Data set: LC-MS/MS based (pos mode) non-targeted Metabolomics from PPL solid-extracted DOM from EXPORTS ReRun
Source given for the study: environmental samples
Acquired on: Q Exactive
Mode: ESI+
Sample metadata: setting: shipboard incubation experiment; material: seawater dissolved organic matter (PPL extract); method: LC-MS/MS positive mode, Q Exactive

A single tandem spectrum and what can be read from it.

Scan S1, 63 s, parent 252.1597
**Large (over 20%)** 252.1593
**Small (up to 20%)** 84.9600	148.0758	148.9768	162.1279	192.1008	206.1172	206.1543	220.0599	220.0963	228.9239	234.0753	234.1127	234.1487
Composition C14H22NO3+; not identified further. A better scan would help confirm this.
